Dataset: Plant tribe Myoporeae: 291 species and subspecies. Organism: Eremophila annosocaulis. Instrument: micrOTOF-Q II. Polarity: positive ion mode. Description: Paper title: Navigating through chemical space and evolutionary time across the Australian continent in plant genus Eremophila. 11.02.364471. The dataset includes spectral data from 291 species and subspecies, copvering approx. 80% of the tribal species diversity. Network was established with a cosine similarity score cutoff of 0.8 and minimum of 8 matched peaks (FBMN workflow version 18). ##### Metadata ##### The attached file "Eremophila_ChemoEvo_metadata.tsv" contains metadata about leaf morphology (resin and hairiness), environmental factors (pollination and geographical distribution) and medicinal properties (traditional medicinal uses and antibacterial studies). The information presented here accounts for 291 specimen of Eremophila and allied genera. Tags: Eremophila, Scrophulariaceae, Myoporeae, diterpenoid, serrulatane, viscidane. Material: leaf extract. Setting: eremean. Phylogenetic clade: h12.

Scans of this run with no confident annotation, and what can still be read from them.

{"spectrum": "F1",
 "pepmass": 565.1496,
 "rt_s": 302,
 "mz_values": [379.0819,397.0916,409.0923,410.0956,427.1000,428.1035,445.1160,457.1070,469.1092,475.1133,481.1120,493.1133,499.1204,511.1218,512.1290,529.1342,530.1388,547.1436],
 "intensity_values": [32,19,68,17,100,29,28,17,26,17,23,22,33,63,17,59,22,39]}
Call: C26H29O14+; most likely C26H28O14 as [M+H]+. No structure assigned. A better scan would help confirm this.
Peak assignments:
  547.1436 C26H27O13+
  529.1342 C26H25O12+
  511.1218 C26H23O11+
  499.1204 C25H23O11+
  493.1133 C26H21O10+
  481.1120 C25H21O10+
  475.1133 C19H23O14+
  469.1092 C24H21O10+
  445.1160 C22H21O10+
  427.1000 C22H19O9+
  397.0916 C21H17O8+

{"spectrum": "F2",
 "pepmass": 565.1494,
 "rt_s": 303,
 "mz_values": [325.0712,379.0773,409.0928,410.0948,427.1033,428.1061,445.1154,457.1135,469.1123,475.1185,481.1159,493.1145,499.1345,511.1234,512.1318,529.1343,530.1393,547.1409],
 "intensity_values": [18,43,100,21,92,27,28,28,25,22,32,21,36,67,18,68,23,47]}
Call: C26H29O14+; most likely C26H28O14 as [M+H]+. No structure assigned. A better scan would help confirm this.
Peak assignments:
  547.1409 C26H27O13+
  529.1343 C26H25O12+
  511.1234 C26H23O11+
  493.1145 C26H21O10+
  481.1159 C25H21O10+
  475.1185 C23H23O11+
  469.1123 C24H21O10+
  457.1135 C23H21O10+
  445.1154 C22H21O10+
  409.0928 C15H21O13+
  325.0712 C18H13O6+

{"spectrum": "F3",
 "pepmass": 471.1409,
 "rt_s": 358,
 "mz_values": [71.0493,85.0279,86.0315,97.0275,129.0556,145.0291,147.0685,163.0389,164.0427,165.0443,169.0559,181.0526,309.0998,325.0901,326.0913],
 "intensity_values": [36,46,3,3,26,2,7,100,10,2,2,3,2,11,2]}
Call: Reads as metal adduct ion.

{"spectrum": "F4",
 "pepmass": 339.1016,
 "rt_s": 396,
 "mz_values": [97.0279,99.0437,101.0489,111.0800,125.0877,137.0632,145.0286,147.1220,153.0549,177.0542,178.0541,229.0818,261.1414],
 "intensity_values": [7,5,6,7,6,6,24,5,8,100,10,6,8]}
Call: Tentative composition C16H19O8+.
Peak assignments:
  177.0542 C10H9O3+
  153.0549 C8H9O3+
  145.0286 C9H5O2+
  111.0800 C7H11O+
  99.0437 C5H7O2+
  97.0279 C5H5O2+

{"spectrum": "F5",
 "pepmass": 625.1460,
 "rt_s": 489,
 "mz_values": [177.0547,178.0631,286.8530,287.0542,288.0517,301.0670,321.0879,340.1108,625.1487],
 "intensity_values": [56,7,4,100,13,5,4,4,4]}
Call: [M+H]+ of C31H28O14; a weak lead is COc1cc(C=CC(=O)OCC2OC(Oc3cc(O)c4c(=O)cc(-c5ccc(O)c(O)c5)oc4c3)C(O)C(O)C2O)ccc1O or something close to it. Likely class: Flavonoids.
Peak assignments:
  625.1487 C31H29O14+ (precursor)
  321.0879 C23H13O2+
  287.0542 C15H11O6+
  177.0547 C10H9O3+
Candidates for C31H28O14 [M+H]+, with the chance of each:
  Buddlenoid b, COc1cc(C=CC(=O)OCC2OC(Oc3cc(O)c4c(=O)c(O)c(-c5ccc(O)cc5)oc4c3)C(O)C(O)C2O)ccc1O, p=0.10
  COc1cc(C=CC(=O)OCC2OC(Oc3cc(O)c4c(=O)cc(-c5ccc(O)c(O)c5)oc4c3)C(O)C(O)C2O)ccc1O, p=0.04
  something else, p=0.86

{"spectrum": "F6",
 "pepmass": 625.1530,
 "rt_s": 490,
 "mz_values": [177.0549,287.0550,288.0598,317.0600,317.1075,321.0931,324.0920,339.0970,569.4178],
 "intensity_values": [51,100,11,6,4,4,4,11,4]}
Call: [M+H]+ of C31H28O14; a weak lead is COc1cc(C=CC(=O)OCC2OC(Oc3cc(O)c4c(=O)cc(-c5ccc(O)c(O)c5)oc4c3)C(O)C(O)C2O)ccc1O or something close to it. Likely class: Flavonoids.
Peak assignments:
  287.0550 C15H11O6+
  177.0549 C10H9O3+
Candidates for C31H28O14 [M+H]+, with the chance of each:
  Buddlenoid b, COc1cc(C=CC(=O)OCC2OC(Oc3cc(O)c4c(=O)c(O)c(-c5ccc(O)cc5)oc4c3)C(O)C(O)C2O)ccc1O, p=0.10
  COc1cc(C=CC(=O)OCC2OC(Oc3cc(O)c4c(=O)cc(-c5ccc(O)c(O)c5)oc4c3)C(O)C(O)C2O)ccc1O, p=0.04
  something else, p=0.86

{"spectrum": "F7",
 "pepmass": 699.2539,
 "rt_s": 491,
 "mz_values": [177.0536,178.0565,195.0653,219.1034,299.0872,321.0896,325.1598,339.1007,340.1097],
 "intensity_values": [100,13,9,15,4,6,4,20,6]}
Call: Tentative composition C32H43O17+.
Peak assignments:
  339.1007 C23H15O3+
  325.1598 C24H21O+
  321.0896 C23H13O2+
  219.1034 C13H15O3+
  195.0653 C10H11O4+
  177.0536 C10H9O3+

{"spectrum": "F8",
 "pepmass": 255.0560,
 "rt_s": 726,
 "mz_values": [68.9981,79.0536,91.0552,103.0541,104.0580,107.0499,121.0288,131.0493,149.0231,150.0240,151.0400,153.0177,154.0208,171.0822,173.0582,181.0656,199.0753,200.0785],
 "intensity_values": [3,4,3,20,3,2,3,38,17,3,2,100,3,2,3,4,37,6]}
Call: Likely calcium adduct ion: CaC10H15O5+.

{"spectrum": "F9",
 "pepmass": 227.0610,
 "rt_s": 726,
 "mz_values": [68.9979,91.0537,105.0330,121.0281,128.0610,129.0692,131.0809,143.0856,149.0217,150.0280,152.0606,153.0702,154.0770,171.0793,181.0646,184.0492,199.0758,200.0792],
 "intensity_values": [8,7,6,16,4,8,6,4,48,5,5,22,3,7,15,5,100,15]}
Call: Likely calcium adduct ion: CaC9H15O4+.

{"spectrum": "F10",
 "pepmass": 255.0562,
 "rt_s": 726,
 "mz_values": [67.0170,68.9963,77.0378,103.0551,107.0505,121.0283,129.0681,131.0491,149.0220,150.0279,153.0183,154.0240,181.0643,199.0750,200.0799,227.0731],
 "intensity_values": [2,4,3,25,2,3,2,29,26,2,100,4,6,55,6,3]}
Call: Likely calcium adduct ion: CaC10H15O5+.

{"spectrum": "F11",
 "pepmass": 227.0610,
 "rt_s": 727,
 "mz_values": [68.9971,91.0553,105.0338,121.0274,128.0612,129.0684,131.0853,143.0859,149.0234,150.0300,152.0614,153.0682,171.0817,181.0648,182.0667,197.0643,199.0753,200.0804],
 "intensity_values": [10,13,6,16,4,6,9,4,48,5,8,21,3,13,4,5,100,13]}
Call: Likely calcium adduct ion: CaC9H15O4+.

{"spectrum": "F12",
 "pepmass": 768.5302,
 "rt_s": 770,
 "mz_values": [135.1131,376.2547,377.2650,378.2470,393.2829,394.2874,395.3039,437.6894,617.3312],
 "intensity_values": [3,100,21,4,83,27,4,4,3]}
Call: Tentative composition C42H70N7O6+. Another ion of the same compound would help confirm this.

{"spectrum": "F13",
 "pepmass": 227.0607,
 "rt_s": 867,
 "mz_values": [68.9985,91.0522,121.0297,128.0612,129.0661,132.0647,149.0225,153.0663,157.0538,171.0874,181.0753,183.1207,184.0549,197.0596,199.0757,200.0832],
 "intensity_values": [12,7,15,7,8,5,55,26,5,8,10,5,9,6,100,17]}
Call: Likely calcium adduct ion: CaC9H15O4+.

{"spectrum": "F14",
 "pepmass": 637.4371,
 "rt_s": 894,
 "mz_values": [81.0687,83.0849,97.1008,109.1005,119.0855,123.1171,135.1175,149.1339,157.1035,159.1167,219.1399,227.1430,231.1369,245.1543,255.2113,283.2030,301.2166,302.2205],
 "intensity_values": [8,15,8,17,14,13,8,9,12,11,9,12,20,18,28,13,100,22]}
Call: Tentative composition C40H61O6+. A better scan would help confirm this.
Peak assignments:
  301.2166 C20H29O2+
  283.2030 C20H27O+
  255.2113 C19H27+
  245.1543 C16H21O2+
  231.1369 C15H19O2+
  227.1430 C16H19O+
  219.1399 C14H19O2+
  159.1167 C12H15+
  149.1339 C11H17+
  135.1175 C10H15+
  123.1171 C9H15+
  119.0855 C9H11+
  109.1005 C8H13+
  97.1008 C7H13+
  83.0849 C6H11+
  81.0687 C6H9+

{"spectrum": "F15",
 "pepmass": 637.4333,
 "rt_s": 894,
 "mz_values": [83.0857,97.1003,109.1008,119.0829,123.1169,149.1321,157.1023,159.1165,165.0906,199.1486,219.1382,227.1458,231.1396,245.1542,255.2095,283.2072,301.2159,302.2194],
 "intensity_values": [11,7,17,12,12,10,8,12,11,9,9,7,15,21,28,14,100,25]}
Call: Tentative composition C36H61O9+. A better scan would help confirm this.
Peak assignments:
  301.2159 C20H29O2+
  283.2072 C20H27O+
  255.2095 C19H27+
  245.1542 C16H21O2+
  231.1396 C15H19O2+
  219.1382 C14H19O2+
  199.1486 C15H19+
  165.0906 C10H13O2+
  159.1165 C12H15+
  157.1023 C12H13+
  149.1321 C11H17+
  123.1169 C9H15+
  109.1008 C8H13+
  97.1003 C7H13+
  83.0857 C6H11+

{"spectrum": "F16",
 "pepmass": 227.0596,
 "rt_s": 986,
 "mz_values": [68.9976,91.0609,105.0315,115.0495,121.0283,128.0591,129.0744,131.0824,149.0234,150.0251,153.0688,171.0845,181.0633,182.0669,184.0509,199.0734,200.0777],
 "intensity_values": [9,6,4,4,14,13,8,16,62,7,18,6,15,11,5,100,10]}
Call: Likely calcium adduct ion: CaC9H15O4+.

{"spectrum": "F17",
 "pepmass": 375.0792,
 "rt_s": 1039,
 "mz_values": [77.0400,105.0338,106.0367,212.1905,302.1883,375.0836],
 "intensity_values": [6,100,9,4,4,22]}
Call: Tentative composition C23H16ClO3+.
Peak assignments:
  105.0338 C7H5O+
  77.0400 C6H5+
Candidates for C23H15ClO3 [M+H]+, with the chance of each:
  8-benzoyl-3-chloro-6-methyl-2-phenylchromen-4-one, Cc1cc(C(=O)c2ccccc2)c2oc(-c3ccccc3)c(Cl)c(=O)c2c1, p=0.39
  something else, p=0.61

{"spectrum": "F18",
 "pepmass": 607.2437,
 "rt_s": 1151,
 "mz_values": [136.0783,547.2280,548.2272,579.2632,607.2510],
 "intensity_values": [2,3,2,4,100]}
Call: Tentative composition C32H40NaO10+. A better scan would help confirm this.

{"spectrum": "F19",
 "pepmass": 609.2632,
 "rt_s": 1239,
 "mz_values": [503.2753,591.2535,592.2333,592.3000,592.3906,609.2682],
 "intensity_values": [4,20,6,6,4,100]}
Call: Tentative composition C32H42NaO10+. A better scan would help confirm this.
Peak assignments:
  609.2682 C32H42NaO10+ (precursor)
  591.2535 C32H40NaO9+
  503.2753 C30H40NaO5+

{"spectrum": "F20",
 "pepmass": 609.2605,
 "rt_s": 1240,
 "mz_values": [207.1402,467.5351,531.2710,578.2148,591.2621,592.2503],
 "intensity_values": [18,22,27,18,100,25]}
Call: Tentative composition C32H42NaO10+. A better scan would help confirm this.
Peak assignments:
  591.2621 C32H40NaO9+
  531.2710 C31H40NaO6+

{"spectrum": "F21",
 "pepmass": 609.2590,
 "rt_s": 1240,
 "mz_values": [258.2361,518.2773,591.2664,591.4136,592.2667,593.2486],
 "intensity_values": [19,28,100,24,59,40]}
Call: Tentative composition C32H42NaO10+. A better scan would help confirm this.

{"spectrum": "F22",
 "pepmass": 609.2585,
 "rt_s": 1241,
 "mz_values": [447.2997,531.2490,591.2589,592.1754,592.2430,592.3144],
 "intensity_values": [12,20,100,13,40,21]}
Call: Tentative composition C32H42NaO10+. A better scan would help confirm this.

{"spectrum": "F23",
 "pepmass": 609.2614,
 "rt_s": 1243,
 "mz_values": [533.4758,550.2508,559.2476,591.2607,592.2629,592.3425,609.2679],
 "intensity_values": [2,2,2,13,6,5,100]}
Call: Tentative composition C32H42NaO10+. A better scan would help confirm this.
Peak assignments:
  609.2679 C32H42NaO10+ (precursor)
  591.2607 C32H40NaO9+

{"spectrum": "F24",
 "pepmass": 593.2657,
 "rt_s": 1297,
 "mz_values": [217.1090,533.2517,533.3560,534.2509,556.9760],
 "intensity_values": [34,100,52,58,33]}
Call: Tentative composition C32H42NaO9+. A better scan would help confirm this.

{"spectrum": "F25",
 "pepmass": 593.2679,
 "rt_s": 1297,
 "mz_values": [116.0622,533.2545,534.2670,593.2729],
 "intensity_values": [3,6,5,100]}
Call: Tentative composition C32H42NaO9+. A better scan would help confirm this.
